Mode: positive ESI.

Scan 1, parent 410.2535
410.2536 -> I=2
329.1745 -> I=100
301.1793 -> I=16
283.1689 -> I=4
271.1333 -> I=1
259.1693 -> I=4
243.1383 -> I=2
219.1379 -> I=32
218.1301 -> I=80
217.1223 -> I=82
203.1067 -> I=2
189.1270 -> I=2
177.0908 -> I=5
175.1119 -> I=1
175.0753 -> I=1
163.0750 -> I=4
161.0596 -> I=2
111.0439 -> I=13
Candidate ion formulas, none certain: C22H36NO6+ 0.89. Assuming C22H36NO6+: peaks explained: 329.1745 C20H25O4+, 301.1793 C19H25O3+, 259.1693 C17H23O2+, 219.1379 C14H19O2+, 217.1223 C14H17O2+, 177.0908 C11H13O2+, 111.0439 C6H7O2+. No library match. Elutes at 8.1 min.

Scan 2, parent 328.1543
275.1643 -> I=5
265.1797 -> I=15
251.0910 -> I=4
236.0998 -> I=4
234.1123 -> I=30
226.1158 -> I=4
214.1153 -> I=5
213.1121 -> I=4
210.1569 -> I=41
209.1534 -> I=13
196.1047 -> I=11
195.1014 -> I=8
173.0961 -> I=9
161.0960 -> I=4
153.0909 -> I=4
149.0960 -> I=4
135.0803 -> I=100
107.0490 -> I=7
Ion C19H22NO4+, likely [M+H]+ of C19H21NO4; structure open. Elutes at 8.2 min.
Fragment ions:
- 107.0490 C7H7O+
- 135.0803 C9H11O+
- 173.0961 C12H13O+
- 195.1014 C11H15O3+
- 213.1121 C11H17O4+
- 234.1123 C13H16NO3+

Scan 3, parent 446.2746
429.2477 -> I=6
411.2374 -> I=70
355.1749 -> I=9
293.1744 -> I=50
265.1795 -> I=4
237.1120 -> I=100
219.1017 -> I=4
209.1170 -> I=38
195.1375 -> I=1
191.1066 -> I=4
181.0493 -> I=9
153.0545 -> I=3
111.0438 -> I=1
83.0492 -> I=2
Ion C22H40NO8+, likely [M+NH4]+ of C22H36O8; structure open. Elutes at 8.2 min.
Fragment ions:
- 181.0493 C9H9O4+
- 191.1066 C12H15O2+
- 209.1170 C12H17O3+
- 237.1120 C13H17O4+
- 411.2374 C22H35O7+
- 429.2477 C22H37O8+

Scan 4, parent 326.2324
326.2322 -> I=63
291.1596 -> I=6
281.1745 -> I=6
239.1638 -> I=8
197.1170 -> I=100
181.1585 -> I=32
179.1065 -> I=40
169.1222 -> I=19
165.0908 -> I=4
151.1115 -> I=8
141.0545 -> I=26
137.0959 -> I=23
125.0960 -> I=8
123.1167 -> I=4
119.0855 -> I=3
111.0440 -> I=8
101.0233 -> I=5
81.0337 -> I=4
Ion formula probably C18H32NO4+. Elutes at 8.2 min.
Fragment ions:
- 81.0337 C5H5O+
- 101.0233 C4H5O3+
- 111.0440 C6H7O2+
- 125.0960 C8H13O+
- 137.0959 C9H13O+
- 141.0545 C7H9O3+
- 151.1115 C10H15O+
- 165.0908 C10H13O2+
- 169.1222 C10H17O2+
- 179.1065 C11H15O2+
- 181.1585 C12H21O+
- 197.1170 C11H17O3+
- 239.1638 C14H23O3+
- 281.1745 C16H25O4+
- 326.2322 C18H32NO4+ precursor

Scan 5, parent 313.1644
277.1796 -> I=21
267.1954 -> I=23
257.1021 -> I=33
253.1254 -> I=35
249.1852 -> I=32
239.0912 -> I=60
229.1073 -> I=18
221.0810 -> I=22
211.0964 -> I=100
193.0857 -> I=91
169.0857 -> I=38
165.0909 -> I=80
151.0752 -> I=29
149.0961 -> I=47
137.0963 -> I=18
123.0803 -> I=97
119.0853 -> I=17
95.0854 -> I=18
Ion C16H25O6+, likely [M+H]+ of C16H24O6; structure open. Elutes at 8.2 min.
Fragment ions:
- 95.0854 C7H11+
- 119.0853 C9H11+
- 123.0803 C8H11O+
- 137.0963 C9H13O+
- 149.0961 C10H13O+
- 151.0752 C9H11O2+
- 165.0909 C10H13O2+
- 169.0857 C9H13O3+
- 193.0857 C11H13O3+
- 211.0964 C11H15O4+
- 229.1073 C11H17O5+
- 239.0912 C12H15O5+
- 257.1021 C12H17O6+

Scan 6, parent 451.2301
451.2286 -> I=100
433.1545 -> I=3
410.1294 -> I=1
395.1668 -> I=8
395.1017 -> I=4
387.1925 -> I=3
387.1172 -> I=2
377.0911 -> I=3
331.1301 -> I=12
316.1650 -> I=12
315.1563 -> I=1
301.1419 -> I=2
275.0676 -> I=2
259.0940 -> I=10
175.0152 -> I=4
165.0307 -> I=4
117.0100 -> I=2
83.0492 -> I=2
Ion C22H36NaO8+, likely [M+Na]+ of C22H36O8; structure open. Another ion of the same compound would help confirm this. Elutes at 8.3 min.
Fragment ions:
- 83.0492 C5H7O+
- 259.0940 C13H16NaO4+
- 315.1563 C17H24NaO4+
- 316.1650 C17H25NaO4+•
- 395.1668 C18H28NaO8+
- 451.2286 C22H36NaO8+ precursor

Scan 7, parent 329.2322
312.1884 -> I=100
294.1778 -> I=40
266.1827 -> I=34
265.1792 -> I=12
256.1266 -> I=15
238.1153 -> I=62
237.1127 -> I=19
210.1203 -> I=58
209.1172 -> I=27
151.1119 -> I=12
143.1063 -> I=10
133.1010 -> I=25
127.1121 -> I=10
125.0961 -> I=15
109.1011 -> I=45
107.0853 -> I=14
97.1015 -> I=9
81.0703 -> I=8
Ion formula probably C18H33O5+. The call may need more than this one scan. Some main peaks are unassigned, so the spectrum may be mixed. Elutes at 8.5 min.

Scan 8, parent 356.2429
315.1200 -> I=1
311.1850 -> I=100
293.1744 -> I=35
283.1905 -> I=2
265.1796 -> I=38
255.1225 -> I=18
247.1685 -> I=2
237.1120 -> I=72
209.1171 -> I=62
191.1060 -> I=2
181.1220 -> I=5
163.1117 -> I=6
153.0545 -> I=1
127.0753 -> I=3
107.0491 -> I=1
Ion C19H34NO5+, likely [M+NH4]+ of C19H30O5; structure open. Elutes at 8.5 min.
Fragment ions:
- 163.1117 C11H15O+
- 181.1220 C11H17O2+
- 209.1171 C12H17O3+
- 255.1225 C13H19O5+
- 265.1796 C16H25O3+
- 293.1744 C17H25O4+
- 311.1850 C17H27O5+

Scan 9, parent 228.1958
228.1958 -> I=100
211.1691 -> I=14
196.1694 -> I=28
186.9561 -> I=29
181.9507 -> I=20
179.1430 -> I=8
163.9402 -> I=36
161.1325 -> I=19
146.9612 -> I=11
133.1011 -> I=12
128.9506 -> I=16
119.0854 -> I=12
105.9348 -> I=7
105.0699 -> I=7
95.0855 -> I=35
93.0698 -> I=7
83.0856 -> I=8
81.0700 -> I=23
Ion C13H26NO2+, likely [M+H]+ of C13H25NO2; structure open. Elutes at 8.5 min.
Fragment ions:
- 81.0700 C6H9+
- 83.0856 C6H11+
- 93.0698 C7H9+
- 95.0855 C7H11+
- 105.0699 C8H9+
- 119.0854 C9H11+
- 133.1011 C10H13+
- 161.1325 C12H17+
- 179.1430 C12H19O+
- 196.1694 C12H22NO+
- 211.1691 C13H23O2+
- 228.1958 C13H26NO2+ precursor

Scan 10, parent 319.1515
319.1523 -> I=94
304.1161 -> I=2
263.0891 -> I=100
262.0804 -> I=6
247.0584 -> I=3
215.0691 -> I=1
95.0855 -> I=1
Ion formula probably C16H24NaO5+. Another ion of the same compound would help confirm this. Elutes at 8.7 min.
Fragment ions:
- 263.0891 C12H16NaO5+
- 319.1523 C16H24NaO5+ precursor

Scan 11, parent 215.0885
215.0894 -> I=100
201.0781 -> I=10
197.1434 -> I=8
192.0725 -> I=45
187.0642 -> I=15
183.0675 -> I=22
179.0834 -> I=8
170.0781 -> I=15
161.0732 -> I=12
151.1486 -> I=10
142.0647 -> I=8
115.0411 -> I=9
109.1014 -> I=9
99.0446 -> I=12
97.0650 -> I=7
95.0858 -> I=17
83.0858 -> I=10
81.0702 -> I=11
Low-mass fragments fit 83.0858 C6H11+. No formula scored well. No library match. Elutes at 8.7 min.

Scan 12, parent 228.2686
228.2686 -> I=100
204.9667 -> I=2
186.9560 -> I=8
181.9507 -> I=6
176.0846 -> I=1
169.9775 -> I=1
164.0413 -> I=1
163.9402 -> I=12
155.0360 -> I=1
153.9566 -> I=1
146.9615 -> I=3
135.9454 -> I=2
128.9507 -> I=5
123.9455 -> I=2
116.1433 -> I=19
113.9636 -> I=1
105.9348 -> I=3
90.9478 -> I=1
Ion formula probably C15H34N+. Elutes at 8.7 min.

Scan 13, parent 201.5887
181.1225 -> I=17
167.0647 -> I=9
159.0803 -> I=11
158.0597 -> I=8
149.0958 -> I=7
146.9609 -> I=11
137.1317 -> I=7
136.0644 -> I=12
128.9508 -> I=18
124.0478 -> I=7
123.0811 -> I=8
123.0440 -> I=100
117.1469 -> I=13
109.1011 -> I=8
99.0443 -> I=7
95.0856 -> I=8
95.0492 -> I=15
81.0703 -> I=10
No formula scored well. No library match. Elutes at 8.8 min.

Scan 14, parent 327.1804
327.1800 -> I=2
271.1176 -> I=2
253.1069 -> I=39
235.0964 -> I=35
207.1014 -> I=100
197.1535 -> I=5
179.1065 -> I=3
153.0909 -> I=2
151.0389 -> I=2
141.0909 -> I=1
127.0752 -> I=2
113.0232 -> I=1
Ion C17H27O6+, likely [M+H]+ of C17H26O6; structure open. Elutes at 8.8 min.
Fragment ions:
- 197.1535 C12H21O2+
- 207.1014 C12H15O3+
- 253.1069 C13H17O5+
- 327.1800 C17H27O6+ precursor

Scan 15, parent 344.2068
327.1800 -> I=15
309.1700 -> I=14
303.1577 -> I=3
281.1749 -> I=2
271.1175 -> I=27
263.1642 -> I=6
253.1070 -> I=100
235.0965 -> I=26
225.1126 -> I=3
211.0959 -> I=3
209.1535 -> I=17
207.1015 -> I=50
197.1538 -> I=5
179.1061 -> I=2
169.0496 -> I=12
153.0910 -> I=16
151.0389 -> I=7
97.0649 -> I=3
Ion C17H30NO6+, likely [M+NH4]+ of C17H26O6; structure open. Some main peaks are unassigned, so the spectrum may be mixed. Elutes at 8.8 min.

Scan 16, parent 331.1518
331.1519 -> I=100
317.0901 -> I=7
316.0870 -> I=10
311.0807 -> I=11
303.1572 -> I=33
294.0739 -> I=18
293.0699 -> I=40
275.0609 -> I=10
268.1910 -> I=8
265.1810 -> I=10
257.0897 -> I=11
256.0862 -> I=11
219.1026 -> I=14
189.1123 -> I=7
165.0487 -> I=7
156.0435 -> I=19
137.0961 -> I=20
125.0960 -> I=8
Ion formula probably C17H24NaO5+. A better scan would help confirm this. Elutes at 8.9 min.

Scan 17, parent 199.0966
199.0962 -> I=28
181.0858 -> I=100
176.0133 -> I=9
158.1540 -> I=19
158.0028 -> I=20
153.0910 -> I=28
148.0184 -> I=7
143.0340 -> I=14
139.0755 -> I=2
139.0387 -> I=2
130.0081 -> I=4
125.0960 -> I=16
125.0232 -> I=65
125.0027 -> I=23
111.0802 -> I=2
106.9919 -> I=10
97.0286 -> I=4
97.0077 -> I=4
Ion C10H15O4+, likely [M+H]+ of C10H14O4; structure open. Elutes at 9.0 min.
Fragment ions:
- 125.0232 C6H5O3+
- 125.0960 C8H13O+
- 143.0340 C6H7O4+
- 153.0910 C9H13O2+
- 181.0858 C10H13O3+
- 199.0962 C10H15O4+ precursor

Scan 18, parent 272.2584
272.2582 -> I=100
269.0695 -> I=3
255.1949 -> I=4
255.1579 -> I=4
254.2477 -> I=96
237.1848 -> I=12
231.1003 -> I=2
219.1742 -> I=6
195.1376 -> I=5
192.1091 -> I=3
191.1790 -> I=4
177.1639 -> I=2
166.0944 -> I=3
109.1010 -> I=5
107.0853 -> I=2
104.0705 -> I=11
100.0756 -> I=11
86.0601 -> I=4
Ion C16H34NO2+, likely [M+H]+ of C16H33NO2; structure open. Elutes at 9.1 min.
Fragment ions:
- 86.0601 C4H8NO+
- 100.0756 C5H10NO+
- 104.0705 C4H10NO2+
- 109.1010 C8H13+
- 254.2477 C16H32NO+
- 272.2582 C16H34NO2+ precursor

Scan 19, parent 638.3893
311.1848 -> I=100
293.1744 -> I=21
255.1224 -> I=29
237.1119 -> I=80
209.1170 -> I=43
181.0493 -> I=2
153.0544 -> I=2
Ion formula probably C34H56NO10+. Another ion of the same compound would help confirm this. Elutes at 9.2 min.
Fragment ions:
- 209.1170 C12H17O3+
- 237.1119 C13H17O4+
- 255.1224 C13H19O5+
- 293.1744 C17H25O4+
- 311.1848 C17H27O5+

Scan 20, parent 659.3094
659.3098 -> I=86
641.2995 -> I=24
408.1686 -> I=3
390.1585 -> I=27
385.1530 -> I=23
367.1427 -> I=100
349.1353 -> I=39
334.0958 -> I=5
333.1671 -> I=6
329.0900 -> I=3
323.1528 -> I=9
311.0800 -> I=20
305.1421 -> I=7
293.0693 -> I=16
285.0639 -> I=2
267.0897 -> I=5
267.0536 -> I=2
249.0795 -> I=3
Losses from the precursor: H2O to 641.2995. Candidate ion formulas, none certain: C35H48ClN2O8+ 0.09. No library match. Elutes at 9.2 min.

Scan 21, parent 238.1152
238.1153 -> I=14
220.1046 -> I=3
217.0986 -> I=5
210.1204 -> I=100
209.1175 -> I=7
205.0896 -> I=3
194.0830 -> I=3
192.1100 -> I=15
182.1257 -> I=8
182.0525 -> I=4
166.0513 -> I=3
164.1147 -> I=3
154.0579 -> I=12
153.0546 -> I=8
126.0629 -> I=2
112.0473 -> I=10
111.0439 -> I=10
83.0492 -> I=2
Composition C13H17O4+; not identified further. The selected precursor is its M+1 isotope peak. Elutes at 9.3 min.

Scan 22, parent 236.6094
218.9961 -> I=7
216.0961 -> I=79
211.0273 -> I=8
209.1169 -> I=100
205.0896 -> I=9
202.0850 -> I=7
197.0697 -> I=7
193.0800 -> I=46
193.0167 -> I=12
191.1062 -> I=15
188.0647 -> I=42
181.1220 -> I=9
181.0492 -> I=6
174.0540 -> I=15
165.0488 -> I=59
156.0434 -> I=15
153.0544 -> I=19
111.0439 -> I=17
No formula scored well. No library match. Elutes at 9.3 min.

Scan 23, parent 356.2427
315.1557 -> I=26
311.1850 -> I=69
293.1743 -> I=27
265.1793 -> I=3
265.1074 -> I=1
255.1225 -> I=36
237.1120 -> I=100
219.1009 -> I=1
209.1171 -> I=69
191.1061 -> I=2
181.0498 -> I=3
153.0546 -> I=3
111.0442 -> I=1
Ion C19H34NO5+, likely [M+NH4]+ of C19H30O5; structure open. Elutes at 9.3 min.
Fragment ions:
- 209.1171 C12H17O3+
- 255.1225 C13H19O5+
- 293.1743 C17H25O4+
- 311.1850 C17H27O5+

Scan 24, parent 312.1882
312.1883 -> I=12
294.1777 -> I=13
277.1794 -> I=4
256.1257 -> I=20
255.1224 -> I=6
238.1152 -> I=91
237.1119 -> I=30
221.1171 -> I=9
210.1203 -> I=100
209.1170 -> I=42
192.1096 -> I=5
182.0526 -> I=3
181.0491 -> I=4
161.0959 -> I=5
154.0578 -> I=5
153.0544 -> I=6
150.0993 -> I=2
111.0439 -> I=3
Ion formula probably C13H27N3NaO4+. Elutes at 9.3 min.
Fragment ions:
- 153.0544 C8H9O3+
- 154.0578 C4H9N3NaO2+
- 161.0959 C11H13O+
- 192.1096 C8H15N3NaO+
- 209.1170 C12H17O3+
- 210.1203 C8H17N3NaO2+
- 238.1152 C9H17N3NaO3+
- 256.1257 C9H19N3NaO4+
- 294.1777 C13H25N3NaO3+
- 312.1883 C13H27N3NaO4+ precursor

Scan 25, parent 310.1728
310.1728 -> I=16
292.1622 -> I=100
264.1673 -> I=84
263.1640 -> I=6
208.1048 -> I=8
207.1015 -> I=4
Ion formula probably C17H25O5+. The selected precursor is its M+1 isotope peak. Elutes at 9.3 min.

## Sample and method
Instrument: Q Exactive
Run type: blank
Title: Non-targted LC-MS/MS of SIO Pier DOM samples pH-opti
Keywords: DOM, non-targted metabolomics, San Diego, Ocean
MassIVE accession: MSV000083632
